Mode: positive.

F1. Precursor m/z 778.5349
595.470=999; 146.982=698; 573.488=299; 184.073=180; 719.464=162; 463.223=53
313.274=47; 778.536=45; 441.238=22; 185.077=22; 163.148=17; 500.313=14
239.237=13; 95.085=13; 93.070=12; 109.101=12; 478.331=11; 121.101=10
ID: Best ion formula, uncertain: C42H78NNaO8P+. Likely class: Glycerophospholipids. (p = 0.51). Observed at 1082 s.
Fragment ions: 778.536 precursor | 719.464 C39H69NaO8P+ (C3H9N lost) | 573.488 C37H65O4+ | 463.223 C23H37NaO6P+ | 313.274 C19H37O3+ | 146.982 C2H5NaO4P+

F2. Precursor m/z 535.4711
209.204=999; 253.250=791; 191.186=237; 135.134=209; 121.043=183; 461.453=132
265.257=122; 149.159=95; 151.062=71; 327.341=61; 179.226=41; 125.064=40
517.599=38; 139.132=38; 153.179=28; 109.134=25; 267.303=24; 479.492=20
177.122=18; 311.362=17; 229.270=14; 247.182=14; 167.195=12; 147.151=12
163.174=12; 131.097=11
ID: The ion is C34H63O4+. A better scan would help confirm this. Observed at 1086 s.

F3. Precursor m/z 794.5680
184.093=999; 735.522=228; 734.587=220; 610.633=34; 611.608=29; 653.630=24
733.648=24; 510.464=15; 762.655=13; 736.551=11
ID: Best ion formula, uncertain: C45H81NO8P+. A better scan would help confirm this. Much of the strong signal is not assigned to this ion. Observed at 1091 s.

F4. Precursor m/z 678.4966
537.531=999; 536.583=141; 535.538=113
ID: Best ion formula, uncertain: C36H71NO8P+. The selected precursor is its M+2 isotope peak. Observed at 1093 s.

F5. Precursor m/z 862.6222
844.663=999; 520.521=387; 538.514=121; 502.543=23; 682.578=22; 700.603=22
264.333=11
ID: The ion is C46H88NO13+. A better scan would help confirm this. Much of the strong signal is not assigned to this ion. Observed at 1103 s.

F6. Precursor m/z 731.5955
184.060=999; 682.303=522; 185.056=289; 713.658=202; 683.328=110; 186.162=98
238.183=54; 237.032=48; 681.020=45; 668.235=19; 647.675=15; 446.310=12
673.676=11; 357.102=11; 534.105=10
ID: Best ion formula, uncertain: C41H82N2O6P+. The selected precursor is its M+2 isotope peak. Observed at 1122 s.

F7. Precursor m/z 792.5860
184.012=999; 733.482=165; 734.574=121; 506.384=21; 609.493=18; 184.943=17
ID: Best ion formula, uncertain: C46H83NO7P+. A better scan would help confirm this. (p = 0.78). Observed at 1124 s.

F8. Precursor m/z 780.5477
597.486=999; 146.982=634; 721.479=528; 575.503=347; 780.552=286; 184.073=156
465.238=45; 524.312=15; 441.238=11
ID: Ion C42H80NNaO8P+, likely [M+Na]+ of C42H80NO8P; structure open. Likely class: Glycerophospholipids. (p = 0.83). Observed at 1152 s.
Fragment ions: 780.552 precursor | 721.479 C39H71NaO8P+ (C3H9N lost) | 465.238 C23H39NaO6P+ | 146.982 C2H5NaO4P+

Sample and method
Acquired on: LTQ Velos ETD
Method: LC-MS/MS lipidomics positive mode
Run type: pooled QC
Dataset: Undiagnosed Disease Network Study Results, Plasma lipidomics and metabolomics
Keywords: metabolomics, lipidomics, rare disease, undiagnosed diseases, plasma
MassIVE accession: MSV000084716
